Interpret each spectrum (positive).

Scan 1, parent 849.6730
849.6771  1000 <C48H95N2NaO6P+ precursor> | 790.6016  140 | 791.6275  88 <C46H89NaO6P+> | 666.6126  77 | 762.5997  53 | 184.0730  27 | 790.4813  11 | 837.6636  9 | 724.3462  8 | 790.4609  7
Call: The ion is C48H95N2NaO6P+. Likely class: Sphingolipids. Estimated probability 0.99. Elutes at 8.2 min.

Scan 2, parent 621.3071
621.3073  1000 <C33H51O7P2+ precursor> | 565.2455  189 <C29H43O7P2+> | 509.1831  102 <C25H35O7P2+> | 535.2332  24 | 591.3002  21 <C32H49O6P2+> | 377.0900  21 <C15H23O7P2+> | 453.1225  18 <C21H27O7P2+> | 321.0296  12 | 117.0108  12 | 479.1719  12
Call: Ion C33H51O7P2+, likely [M+H]+ of C33H50O7P2; structure open. A better scan would help confirm this. Estimated probability 0.88. Elutes at 4.9 min.
Candidates for C33H50O7P2 [M+H]+, with the chance of each: CC(C)(C)c1ccc(OP2OCC3(CO2)COP(=O)(Oc2ccc(C(C)(C)C)cc2C(C)(C)C)OC3)c(C(C)(C)C)c1 (0.29); CC(C)(C)c1ccc(OP2(=O)OCC3(CO2)COP(=O)(c2ccc(C(C)(C)C)cc2C(C)(C)C)OC3)c(C(C)(C)C)c1 (in silico) (0.03); not listed (0.68)

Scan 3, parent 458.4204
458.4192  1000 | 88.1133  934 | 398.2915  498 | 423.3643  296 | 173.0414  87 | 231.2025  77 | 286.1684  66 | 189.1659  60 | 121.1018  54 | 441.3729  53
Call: Small ions: 121.1018 C9H13+, 88.1133 C5H14N+. Elutes at 4.2 min.

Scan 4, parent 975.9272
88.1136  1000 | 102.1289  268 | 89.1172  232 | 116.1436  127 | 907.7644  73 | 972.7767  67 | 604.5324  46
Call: Small ions: 116.1436 C7H18N+, 102.1289 C6H16N+. Elutes at 10.6 min.

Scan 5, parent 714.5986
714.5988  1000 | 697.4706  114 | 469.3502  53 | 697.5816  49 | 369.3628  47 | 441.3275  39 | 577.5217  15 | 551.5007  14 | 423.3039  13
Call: Tentative composition C43H81NNaO5+. Another ion of the same compound would help confirm this. Elutes at 7.7 min.

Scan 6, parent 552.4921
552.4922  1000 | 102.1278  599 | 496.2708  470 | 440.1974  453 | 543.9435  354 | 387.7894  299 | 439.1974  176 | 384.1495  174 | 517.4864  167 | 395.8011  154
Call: Small ions: 102.1278 C6H16N+. Elutes at 5.5 min.

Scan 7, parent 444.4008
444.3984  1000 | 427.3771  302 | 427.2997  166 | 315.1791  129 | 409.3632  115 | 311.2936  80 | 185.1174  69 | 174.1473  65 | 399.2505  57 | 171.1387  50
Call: Neutral losses: NH3 to 427.3771. Elutes at 4.4 min.

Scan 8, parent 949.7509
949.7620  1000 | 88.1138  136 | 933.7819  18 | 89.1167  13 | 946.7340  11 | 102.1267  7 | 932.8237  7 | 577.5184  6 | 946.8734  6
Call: Tentative composition C59H106KO6+. Another ion of the same compound would help confirm this. Elutes at 10.7 min.

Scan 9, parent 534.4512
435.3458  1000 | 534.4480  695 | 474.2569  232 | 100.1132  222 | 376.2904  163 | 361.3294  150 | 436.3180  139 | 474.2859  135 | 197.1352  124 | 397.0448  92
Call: Small ions: 100.1132 C6H14N+. Elutes at 4.5 min.

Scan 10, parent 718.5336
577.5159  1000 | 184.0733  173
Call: The ion is C39H77NO8P+. A better scan would help confirm this. Elutes at 6.7 min.

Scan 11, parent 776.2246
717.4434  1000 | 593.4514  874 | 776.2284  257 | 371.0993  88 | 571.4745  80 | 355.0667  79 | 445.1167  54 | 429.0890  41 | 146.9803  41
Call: Likely siloxane background ion. A better scan would help confirm this. Estimated probability 0.85. Elutes at 5.6 min.

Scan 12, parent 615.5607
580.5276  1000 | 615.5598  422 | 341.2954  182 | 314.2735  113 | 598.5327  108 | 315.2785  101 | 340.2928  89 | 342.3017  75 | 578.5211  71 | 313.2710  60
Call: Neutral losses: H2O + NH3 to 580.5276. Formula candidates: C36H75N2O5+ (score 0.48, explains 61%). Elutes at 8.0 min.

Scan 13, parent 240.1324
240.1357  1000 <C11H18N3O3+ precursor> | 127.0871  539 <C6H11N2O+> | 85.0408  322 <C3H5N2O+> | 223.1181  120 | 198.0864  108 <C8H12N3O3+> | 153.1040  70 | 84.0854  37 | 114.0310  26 <C3H4N3O2+>
Call: Tentative composition C11H18N3O3+. Estimated probability 0.59. Elutes at 7.4 min.

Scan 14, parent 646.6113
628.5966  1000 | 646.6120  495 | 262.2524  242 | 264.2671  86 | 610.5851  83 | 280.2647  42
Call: Tentative composition C42H80NO3+. A better scan would help confirm this. Elutes at 8.1 min.

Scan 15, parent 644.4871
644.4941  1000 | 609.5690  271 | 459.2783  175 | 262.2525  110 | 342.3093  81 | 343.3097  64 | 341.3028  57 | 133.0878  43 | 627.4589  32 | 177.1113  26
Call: Tentative composition C32H70NO11+. A better scan would help confirm this. Elutes at 8.8 min.

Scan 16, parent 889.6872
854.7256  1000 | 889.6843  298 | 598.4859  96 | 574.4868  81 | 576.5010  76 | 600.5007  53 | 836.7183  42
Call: Tentative composition C55H94NaO7+. Another ion of the same compound would help confirm this. Elutes at 9.0 min.

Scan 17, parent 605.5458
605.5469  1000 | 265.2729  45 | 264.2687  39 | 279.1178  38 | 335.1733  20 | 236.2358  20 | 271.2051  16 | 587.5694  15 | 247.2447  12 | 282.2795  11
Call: Unassigned. Elutes at 8.5 min.

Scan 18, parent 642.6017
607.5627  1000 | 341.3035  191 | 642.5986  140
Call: The ion is C39H80NO5+. A better scan would help confirm this. Elutes at 8.9 min.

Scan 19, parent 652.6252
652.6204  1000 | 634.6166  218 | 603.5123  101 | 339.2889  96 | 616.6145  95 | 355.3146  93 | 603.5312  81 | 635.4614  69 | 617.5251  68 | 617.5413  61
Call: Neutral losses: H2O to 634.6166. Elutes at 8.0 min.

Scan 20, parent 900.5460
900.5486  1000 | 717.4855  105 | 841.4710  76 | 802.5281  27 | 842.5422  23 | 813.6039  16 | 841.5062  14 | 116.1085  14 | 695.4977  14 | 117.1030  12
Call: Tentatively the lipid PC 44:12 (C52H80NO8P, [M+Na]+). Elutes at 5.6 min.

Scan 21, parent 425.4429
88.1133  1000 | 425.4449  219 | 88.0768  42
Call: Small ions: 88.1133 C5H14N+. Formula candidates: C27H57N2O+ (score 0.37, explains 66%). Elutes at 4.4 min.

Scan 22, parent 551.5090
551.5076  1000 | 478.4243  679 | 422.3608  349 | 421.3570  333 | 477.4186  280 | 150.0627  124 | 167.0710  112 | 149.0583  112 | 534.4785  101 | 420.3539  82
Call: Formula candidates: C34H67N2O3+ (score 0.22, explains 62%). Elutes at 8.2 min.

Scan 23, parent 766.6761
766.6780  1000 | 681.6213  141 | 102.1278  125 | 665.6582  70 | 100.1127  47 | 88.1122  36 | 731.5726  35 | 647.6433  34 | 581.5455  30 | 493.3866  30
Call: Small ions: 102.1278 C6H16N+, 100.1127 C6H14N+, 88.1122 C5H14N+. Elutes at 9.1 min.

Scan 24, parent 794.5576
653.5450  1000 | 184.0730  502 <C5H15NO4P+>
Call: The ion is C45H81NO8P+. Likely class: Glycerophospholipids. Estimated probability 0.98. Elutes at 7.0 min.

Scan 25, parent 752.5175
752.5172  1000 <C40H76NNaO8P+ precursor> | 693.4425  135 | 569.4505  115 | 547.4706  26 | 146.9818  14 <C2H5NaO4P+>
Call: The ion is C40H76NNaO8P+. Likely class: Glycerophospholipids. Estimated probability 0.98. Elutes at 5.6 min.

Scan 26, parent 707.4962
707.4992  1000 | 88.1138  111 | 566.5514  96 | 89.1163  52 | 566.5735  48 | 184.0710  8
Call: Tentative composition C43H72KO5+. Another ion of the same compound would help confirm this. Elutes at 7.7 min.

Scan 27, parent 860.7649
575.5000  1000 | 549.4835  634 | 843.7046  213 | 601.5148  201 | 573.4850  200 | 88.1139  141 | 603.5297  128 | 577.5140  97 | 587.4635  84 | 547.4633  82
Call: The ion is C54H102NO6+. A better scan would help confirm this. Elutes at 9.6 min.

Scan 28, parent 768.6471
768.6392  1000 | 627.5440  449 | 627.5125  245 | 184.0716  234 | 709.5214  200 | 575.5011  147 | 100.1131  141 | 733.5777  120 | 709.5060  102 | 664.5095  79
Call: Small ions: 100.1131 C6H14N+. Elutes at 7.7 min.

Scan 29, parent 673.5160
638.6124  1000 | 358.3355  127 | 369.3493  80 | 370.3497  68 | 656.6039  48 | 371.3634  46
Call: Likely inorganic or metal-containing ion. Estimated probability 0.80. Elutes at 9.2 min.

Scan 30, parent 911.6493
911.6555  1000 <C57H92KO6+ precursor> | 576.5046  370 <C39H69K+•> | 575.5030  198 <C37H67O4+> | 602.5210  81 <C41H71K+•> | 894.7193  81 | 600.5049  56 <C41H69K+•> | 88.1154  39 | 599.4960  37 <C41H68K+> | 810.6023  36 | 624.5032  28
Call: Tentative composition C57H92KO6+. Elutes at 9.6 min.

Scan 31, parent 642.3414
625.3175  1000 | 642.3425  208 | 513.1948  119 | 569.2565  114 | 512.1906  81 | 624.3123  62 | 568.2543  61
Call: Neutral losses: NH3 to 625.3175. Formula candidates: C27H52N3O14+ (score 0.27, explains 84%); C30H53NNaO12+ (score 0.18, explains 85%). Elutes at 4.7 min.

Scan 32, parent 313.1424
149.0235  1000 <C8H5O3+> | 91.0563  760 | 313.1465  313 <C19H21O4+ precursor> | 205.0795  158 | 205.0939  77 | 65.0399  47
Call: [M+H]+ of C19H20O4; probably Benzyl butyl phthalate, CCCCOC(=O)c1ccccc1C(=O)OCc1ccccc1 or a near isomer. Likely class: Benzene and substituted derivatives. A better scan would help confirm this. Estimated probability 0.79. Elutes at 7.1 min.
Candidates for C19H20O4 [M+H]+, with the chance of each: Benzyl butyl phthalate, CCCCOC(=O)c1ccccc1C(=O)OCc1ccccc1 (0.79); not listed (0.21)

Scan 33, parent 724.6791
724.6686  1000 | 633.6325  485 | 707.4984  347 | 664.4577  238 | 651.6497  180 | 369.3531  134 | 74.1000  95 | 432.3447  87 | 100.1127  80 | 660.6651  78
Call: Neutral losses: CH2O2 + H2O to 660.6651. Small ions: 100.1127 C6H14N+. Elutes at 8.8 min.

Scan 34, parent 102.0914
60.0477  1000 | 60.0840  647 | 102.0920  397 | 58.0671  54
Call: Tentative composition C5H12NO+. Elutes at 5.2 min.

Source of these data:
Organism or sample type: Rattus norvegicus
This injection: treatment: untrained control; material: plasma; sex: Female; time: 106 week of age; strain: low responder to training (LRT); method: RP LC-QTOF
Study: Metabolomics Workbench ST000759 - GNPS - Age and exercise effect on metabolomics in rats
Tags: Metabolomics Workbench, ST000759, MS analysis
